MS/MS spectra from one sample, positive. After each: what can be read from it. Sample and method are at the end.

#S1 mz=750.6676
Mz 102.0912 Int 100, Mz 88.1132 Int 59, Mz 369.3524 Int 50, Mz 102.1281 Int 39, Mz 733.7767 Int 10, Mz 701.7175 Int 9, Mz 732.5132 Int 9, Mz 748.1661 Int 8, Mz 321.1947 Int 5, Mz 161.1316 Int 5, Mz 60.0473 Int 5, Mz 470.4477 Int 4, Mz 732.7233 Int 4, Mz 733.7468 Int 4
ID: By mass alone: 102.1281 C6H16N+, 102.0912 C5H12NO+. RT 642 s.

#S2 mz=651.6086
Mz 651.6075 Int 100 C45H79O2+ precursor, Mz 369.3513 Int 31 C27H45+, Mz 363.3267 Int 21 C24H43O2+, Mz 375.3252 Int 4 C25H43O2+, Mz 81.0699 Int 2 C6H9+, Mz 243.2104 Int 2 C18H27+, Mz 349.3083 Int 2 C23H41O2+, Mz 175.1504 Int 1, Mz 287.2740 Int 1 C21H35+, Mz 389.3434 Int 1, Mz 189.1604 Int 1, Mz 301.2832 Int 1
ID: Tentatively the lipid CE 18:1 (C45H78O2, [M+H]+). Estimated probability 0.60. RT 657 s.

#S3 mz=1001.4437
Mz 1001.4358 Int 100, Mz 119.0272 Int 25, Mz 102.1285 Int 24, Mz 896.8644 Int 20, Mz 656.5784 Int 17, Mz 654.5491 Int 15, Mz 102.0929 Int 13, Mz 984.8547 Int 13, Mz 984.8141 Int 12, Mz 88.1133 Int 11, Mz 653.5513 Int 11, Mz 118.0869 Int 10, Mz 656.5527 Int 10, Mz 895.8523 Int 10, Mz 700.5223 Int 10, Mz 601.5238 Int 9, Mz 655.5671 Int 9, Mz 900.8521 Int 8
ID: By mass alone: 118.0869 C5H12NO2+. RT 628 s.

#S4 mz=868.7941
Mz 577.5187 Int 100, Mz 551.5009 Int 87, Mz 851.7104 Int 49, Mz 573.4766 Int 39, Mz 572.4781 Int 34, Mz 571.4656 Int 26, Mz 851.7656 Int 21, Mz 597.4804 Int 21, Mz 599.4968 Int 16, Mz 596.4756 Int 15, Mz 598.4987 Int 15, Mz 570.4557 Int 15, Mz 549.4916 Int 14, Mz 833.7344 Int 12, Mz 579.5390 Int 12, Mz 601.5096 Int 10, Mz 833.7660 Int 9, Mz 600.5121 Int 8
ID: Best ion formula, uncertain: C53H106NO7+. RT 573 s.

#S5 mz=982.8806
Mz 982.8806 Int 100 C63H116NO6+ precursor, Mz 102.1276 Int 21, Mz 599.5023 Int 1 C39H67O4+, Mz 979.7091 Int 1, Mz 88.1111 Int 1
ID: Best ion formula, uncertain: C63H116NO6+. Likely class: Glycerolipids. A better scan would help confirm this. Estimated probability 0.87. RT 618 s.

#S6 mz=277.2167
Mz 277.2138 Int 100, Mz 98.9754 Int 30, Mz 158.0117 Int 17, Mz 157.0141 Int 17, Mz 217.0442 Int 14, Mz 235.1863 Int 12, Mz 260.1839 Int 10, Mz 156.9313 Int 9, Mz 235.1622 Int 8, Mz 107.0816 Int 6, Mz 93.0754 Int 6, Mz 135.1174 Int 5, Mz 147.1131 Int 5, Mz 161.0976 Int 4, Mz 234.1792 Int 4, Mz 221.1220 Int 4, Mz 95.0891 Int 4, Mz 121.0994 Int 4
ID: Best ion formula, uncertain: C18H29O2+. Another ion of the same compound would help confirm this. RT 568 s.

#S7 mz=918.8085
Mz 883.7731 Int 100 C57H103O6+ (loss of H2O + NH3), Mz 918.8044 Int 82 C57H108NO7+ precursor, Mz 599.5002 Int 24, Mz 601.5173 Int 22 C39H69O4+, Mz 605.5469 Int 18 C39H73O4+, Mz 619.5184 Int 11 C38H69NO5+•, Mz 603.5306 Int 11 C39H71O4+, Mz 618.5136 Int 9, Mz 865.7656 Int 7 C57H101O5+ (loss of 2 H2O + NH3), Mz 261.2200 Int 6 C18H29O+, Mz 901.7774 Int 5, Mz 621.5379 Int 4, Mz 617.5132 Int 3, Mz 604.5352 Int 3
ID: Best ion formula, uncertain: C57H108NO7+. RT 572 s.

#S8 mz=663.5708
Mz 369.3509 Int 100 C27H45+, Mz 663.5681 Int 44 C45H75O3+ precursor, Mz 295.2256 Int 32 C18H31O3+, Mz 277.2146 Int 16 C18H29O2+, Mz 607.3900 Int 7, Mz 495.2660 Int 4, Mz 551.3264 Int 4, Mz 161.1308 Int 3
ID: Ion C45H75O3+, likely [M+H]+ of C45H74O3; structure open. Estimated probability 1.00. RT 568 s.
Possible structures for C45H74O3 [M+H]+ (probability): CCCCCc1oc(CCCCCCC(=O)OC2CCC3(C)C(=CCC4C3CCC3(C)C(C(C)CCCC(C)C)CCC43)C2)c(C)c1C, p=14% | other, p=86%

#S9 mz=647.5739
Mz 647.5753 Int 100 C45H75O2+ precursor, Mz 369.3498 Int 17 C27H45+, Mz 359.2963 Int 4, Mz 367.3409 Int 4, Mz 369.3717 Int 4 C24H49O2+, Mz 159.1178 Int 3, Mz 385.3028 Int 2, Mz 371.3013 Int 2, Mz 425.3511 Int 2, Mz 503.0679 Int 2, Mz 645.5383 Int 1, Mz 310.2373 Int 1, Mz 535.4498 Int 1 C37H59O2+ (loss of C8H16), Mz 279.2213 Int 1, Mz 273.2599 Int 1, Mz 175.1467 Int 1, Mz 365.3115 Int 1, Mz 365.3288 Int 1
ID: Tentatively the lipid CE 18:3 (C45H74O2, [M+H]+). Estimated probability 0.57. RT 631 s.

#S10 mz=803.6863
Mz 803.6819 Int 100 C49H91N2O6+ precursor, Mz 413.2646 Int 61 C21H37N2O6+, Mz 59.0627 Int 7, Mz 785.7454 Int 4, Mz 597.4832 Int 3 C34H65N2O6+, Mz 743.4567 Int 2
ID: Best ion formula, uncertain: C49H91N2O6+. Another ion of the same compound would help confirm this. Estimated probability 0.53. RT 561 s.

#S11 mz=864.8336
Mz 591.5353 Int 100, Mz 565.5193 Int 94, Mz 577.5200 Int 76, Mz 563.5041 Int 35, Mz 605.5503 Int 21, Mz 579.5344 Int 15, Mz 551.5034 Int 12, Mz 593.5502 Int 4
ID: Best ion formula, uncertain: C55H110NO5+. RT 642 s.

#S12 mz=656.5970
Mz 369.3513 Int 100 C27H45+, Mz 656.5969 Int 26 C43H78NO3+ precursor, Mz 639.5653 Int 10, Mz 271.2269 Int 4 C16H31O3+, Mz 309.0452 Int 3
ID: Ion C43H78NO3+, likely [M+NH4]+ of C43H74O3; structure open. Likely class: Steroids and steroid derivatives. Estimated probability 0.76. RT 571 s.

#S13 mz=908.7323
Mz 597.4846 Int 100 C39H65O4+, Mz 599.5012 Int 56 C39H67O4+, Mz 891.7053 Int 43 C57H95O7+ (loss of NH3), Mz 601.5184 Int 20 C39H69O4+, Mz 623.5039 Int 9 C41H67O4+, Mz 431.0873 Int 9, Mz 429.0836 Int 7, Mz 621.4841 Int 7 C41H65O4+, Mz 355.0708 Int 7, Mz 357.0637 Int 6, Mz 430.0870 Int 6, Mz 587.4620 Int 6, Mz 356.0707 Int 6, Mz 573.4882 Int 6 C37H65O4+, Mz 625.5236 Int 6, Mz 432.0864 Int 6, Mz 611.4656 Int 5 C39H63O5+, Mz 873.7228 Int 5
ID: Ion C57H98NO7+, likely [M+NH4]+ of C57H94O7; structure open. Likely class: Glycerolipids. Estimated probability 0.95. RT 564 s.

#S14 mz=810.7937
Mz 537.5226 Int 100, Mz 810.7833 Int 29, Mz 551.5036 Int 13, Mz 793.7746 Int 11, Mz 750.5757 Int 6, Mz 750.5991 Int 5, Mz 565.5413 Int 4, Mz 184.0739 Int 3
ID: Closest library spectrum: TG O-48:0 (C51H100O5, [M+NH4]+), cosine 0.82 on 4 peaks; too weak to name it. RT 654 s.

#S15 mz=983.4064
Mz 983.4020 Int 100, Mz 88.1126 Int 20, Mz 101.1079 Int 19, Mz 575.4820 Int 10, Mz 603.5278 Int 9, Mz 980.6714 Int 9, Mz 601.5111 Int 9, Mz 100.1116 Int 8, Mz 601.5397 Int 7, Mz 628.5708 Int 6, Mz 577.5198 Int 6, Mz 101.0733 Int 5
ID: By mass alone: 101.1079 C5H13N2+, 100.1116 C6H14N+, 88.1126 C5H14N+. RT 627 s.

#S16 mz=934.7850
Mz 934.7859 Int 100 C60H104NO6+ precursor, Mz 916.8435 Int 25, Mz 589.5204 Int 18, Mz 917.7576 Int 5 C60H101O6+ (loss of NH3), Mz 612.6097 Int 4 C42H78NO+, Mz 647.5064 Int 4, Mz 637.5240 Int 4 C38H71NO6+•, Mz 852.7114 Int 3, Mz 613.5175 Int 3 C40H69O4+, Mz 264.2701 Int 2, Mz 630.6283 Int 1, Mz 649.5377 Int 1 C40H73O6+, Mz 311.2308 Int 1, Mz 635.5132 Int 1, Mz 649.5153 Int 1, Mz 80.0508 Int 1, Mz 591.5309 Int 1, Mz 262.2484 Int 1
ID: Ion formula C60H104NO6+; adduct and structure open. Likely class: Glycerolipids. Estimated probability 0.99. RT 612 s.

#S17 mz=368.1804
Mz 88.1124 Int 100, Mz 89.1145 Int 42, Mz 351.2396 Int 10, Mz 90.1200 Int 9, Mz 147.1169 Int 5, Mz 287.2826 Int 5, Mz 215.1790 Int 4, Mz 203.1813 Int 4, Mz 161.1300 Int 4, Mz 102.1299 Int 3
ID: By mass alone: 147.1169 C11H15+, 88.1124 C5H14N+. RT 656 s.

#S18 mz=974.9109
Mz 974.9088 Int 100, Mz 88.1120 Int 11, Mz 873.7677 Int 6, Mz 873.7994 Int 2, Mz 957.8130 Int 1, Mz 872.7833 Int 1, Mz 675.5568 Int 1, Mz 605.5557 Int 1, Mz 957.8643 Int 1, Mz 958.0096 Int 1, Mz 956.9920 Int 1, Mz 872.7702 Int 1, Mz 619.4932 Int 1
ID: Best ion formula, uncertain: C62H120NO6+. Likely class: Glycerolipids. A better scan would help confirm this. Estimated probability 0.89. RT 653 s.

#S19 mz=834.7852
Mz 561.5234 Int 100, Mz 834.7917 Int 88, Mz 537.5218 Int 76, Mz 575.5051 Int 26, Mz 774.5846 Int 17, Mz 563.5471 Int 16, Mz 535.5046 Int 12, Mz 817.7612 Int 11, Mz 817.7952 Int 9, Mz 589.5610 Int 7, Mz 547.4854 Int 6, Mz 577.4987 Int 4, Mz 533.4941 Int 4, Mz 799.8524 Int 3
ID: Best ion formula, uncertain: C53H102NO5+. The selected precursor is its M+2 isotope peak. Estimated probability 0.52. RT 646 s.

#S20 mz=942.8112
Mz 907.7720 Int 100 C59H103O6+ (loss of H2O + NH3), Mz 605.5477 Int 58 C39H73O4+, Mz 623.5013 Int 13, Mz 625.5154 Int 13 C41H69O4+, Mz 577.5197 Int 10 C37H69O4+, Mz 651.5323 Int 10, Mz 925.7396 Int 7, Mz 622.4896 Int 6, Mz 603.5380 Int 5, Mz 285.2205 Int 5 C20H29O+, Mz 579.5278 Int 5, Mz 645.5487 Int 4, Mz 643.5320 Int 4
ID: Best ion formula, uncertain: C59H108NO7+. Estimated probability 0.54. RT 575 s.

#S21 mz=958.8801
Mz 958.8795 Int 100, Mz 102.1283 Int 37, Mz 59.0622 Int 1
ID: Best ion formula, uncertain: C61H116NO6+. A better scan would help confirm this. Estimated probability 0.79. RT 625 s.

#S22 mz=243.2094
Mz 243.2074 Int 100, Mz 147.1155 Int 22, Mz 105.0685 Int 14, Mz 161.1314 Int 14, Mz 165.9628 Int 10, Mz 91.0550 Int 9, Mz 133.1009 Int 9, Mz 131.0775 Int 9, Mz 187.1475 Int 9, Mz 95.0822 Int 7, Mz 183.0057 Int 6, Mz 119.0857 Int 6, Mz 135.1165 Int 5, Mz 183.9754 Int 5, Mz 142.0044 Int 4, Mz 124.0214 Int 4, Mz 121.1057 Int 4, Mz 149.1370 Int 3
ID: By mass alone: 161.1314 C12H17+, 135.1165 C10H15+, 133.1009 C10H13+, 119.0857 C9H11+. RT 643 s.

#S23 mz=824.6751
Mz 824.6802 Int 100 C52H90NO6+ precursor, Mz 601.5189 Int 34 C39H69O4+, Mz 527.4116 Int 16, Mz 520.5078 Int 13 C34H66NO2+, Mz 603.5291 Int 10, Mz 525.3994 Int 10 C30H55NO6+•, Mz 551.5076 Int 8 C38H65NO+•, Mz 806.7429 Int 6, Mz 264.2702 Int 5, Mz 764.6014 Int 5, Mz 525.3763 Int 4, Mz 102.1297 Int 4, Mz 765.5950 Int 4, Mz 551.4139 Int 3, Mz 551.4663 Int 3 C34H63O5+, Mz 806.6008 Int 3, Mz 369.3474 Int 3, Mz 764.5413 Int 3
ID: Best ion formula, uncertain: C52H90NO6+. Estimated probability 0.54. RT 566 s.

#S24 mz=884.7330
Mz 575.5033 Int 100 C37H67O4+, Mz 573.4866 Int 52 C37H65O4+, Mz 867.7001 Int 35, Mz 599.5007 Int 10 C39H67O4+, Mz 600.5024 Int 7, Mz 625.5224 Int 7, Mz 611.4698 Int 5, Mz 577.5126 Int 5, Mz 601.5199 Int 5 C39H69O4+, Mz 549.4884 Int 4 C35H65O4+, Mz 849.6877 Int 4, Mz 866.7566 Int 3, Mz 606.5550 Int 3
ID: Best ion formula, uncertain: C55H98NO7+. RT 574 s.

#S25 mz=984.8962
Mz 984.8859 Int 100 C63H118NO6+ precursor, Mz 102.1283 Int 13, Mz 88.1123 Int 3, Mz 578.5164 Int 1 C36H68NO4+, Mz 603.5327 Int 1 C39H71O4+, Mz 591.5206 Int 1, Mz 589.5090 Int 1, Mz 551.4902 Int 1, Mz 883.7641 Int 1, Mz 601.5291 Int 1, Mz 603.5656 Int 1, Mz 883.7330 Int 1, Mz 601.4816 Int 1 C38H65O5+, Mz 577.5320 Int 1, Mz 627.5268 Int 1
ID: Best ion formula, uncertain: C63H118NO6+. Estimated probability 0.87. RT 630 s.

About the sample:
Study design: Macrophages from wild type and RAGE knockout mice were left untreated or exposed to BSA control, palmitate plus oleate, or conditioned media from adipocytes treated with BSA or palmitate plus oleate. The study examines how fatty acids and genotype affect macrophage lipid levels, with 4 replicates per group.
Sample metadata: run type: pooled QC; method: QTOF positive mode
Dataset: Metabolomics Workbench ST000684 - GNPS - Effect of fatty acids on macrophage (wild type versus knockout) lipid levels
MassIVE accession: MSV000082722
